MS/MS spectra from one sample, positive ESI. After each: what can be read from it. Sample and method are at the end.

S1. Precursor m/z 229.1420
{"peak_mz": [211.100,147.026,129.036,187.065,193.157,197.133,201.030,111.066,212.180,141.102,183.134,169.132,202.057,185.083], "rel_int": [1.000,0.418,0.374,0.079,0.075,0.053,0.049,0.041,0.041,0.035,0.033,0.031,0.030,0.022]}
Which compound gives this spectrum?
Ion formula probably C12H21O4+. This scan alone may not settle the call. Much of the strong signal is not assigned to this ion. RT 10.5 min.

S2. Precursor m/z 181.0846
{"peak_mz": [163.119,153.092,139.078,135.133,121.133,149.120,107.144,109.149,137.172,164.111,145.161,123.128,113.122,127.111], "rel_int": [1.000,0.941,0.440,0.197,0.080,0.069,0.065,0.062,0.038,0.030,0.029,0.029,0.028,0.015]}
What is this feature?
Ion formula probably C10H13O3+. This scan alone may not settle the call. Much of the strong signal is not assigned to this ion. RT 11.2 min.

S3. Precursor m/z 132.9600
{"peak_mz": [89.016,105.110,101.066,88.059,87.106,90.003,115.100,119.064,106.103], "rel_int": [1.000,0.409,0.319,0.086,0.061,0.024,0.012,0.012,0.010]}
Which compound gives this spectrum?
Likely inorganic or metal-containing ion. This scan alone may not settle the call. (p = 0.78). RT 10.3 min.

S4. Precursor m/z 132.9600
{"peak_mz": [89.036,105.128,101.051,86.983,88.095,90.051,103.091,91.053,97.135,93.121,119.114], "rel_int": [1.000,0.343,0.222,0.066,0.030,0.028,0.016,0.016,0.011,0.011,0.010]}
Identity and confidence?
Likely inorganic or metal-containing ion. This scan alone may not settle the call. (p = 0.78). RT 11.2 min.

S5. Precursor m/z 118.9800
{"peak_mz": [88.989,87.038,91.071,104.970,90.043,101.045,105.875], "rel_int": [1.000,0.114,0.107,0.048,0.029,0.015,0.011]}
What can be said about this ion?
Likely inorganic or metal-containing ion. This scan alone may not settle the call. (p = 0.78). RT 10.4 min.

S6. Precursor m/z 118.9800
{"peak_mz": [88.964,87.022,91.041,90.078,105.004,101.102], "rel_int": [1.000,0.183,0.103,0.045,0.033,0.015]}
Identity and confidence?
Likely inorganic or metal-containing ion. This scan alone may not settle the call. (p = 0.78). RT 10.9 min.

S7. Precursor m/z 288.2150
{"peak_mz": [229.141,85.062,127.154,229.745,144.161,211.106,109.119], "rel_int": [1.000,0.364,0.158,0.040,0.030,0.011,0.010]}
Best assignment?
Composition C15H30NO4+; not identified further. This scan alone may not settle the call. (p = 0.92). RT 10.5 min.
Peaks: 229.141 C12H21O4+ loss of C3H9N

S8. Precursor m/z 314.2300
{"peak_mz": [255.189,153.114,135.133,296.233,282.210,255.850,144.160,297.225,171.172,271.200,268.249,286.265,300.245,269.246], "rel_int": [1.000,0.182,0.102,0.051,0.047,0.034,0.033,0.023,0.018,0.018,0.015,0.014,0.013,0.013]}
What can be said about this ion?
Ion formula probably C17H32NO4+. This scan alone may not settle the call. Much of the strong signal is not assigned to this ion. RT 10.8 min.

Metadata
Organism or sample type: Homo sapiens
Acquired on: LTQ Orbitrap Velos (Thermo Scientific)
Preparation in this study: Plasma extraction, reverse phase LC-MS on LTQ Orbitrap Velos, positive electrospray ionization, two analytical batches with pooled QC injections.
Run details: material: maternal plasma
Dataset: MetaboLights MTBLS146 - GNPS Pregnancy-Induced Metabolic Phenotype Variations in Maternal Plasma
Tags: Homo sapiens
Repository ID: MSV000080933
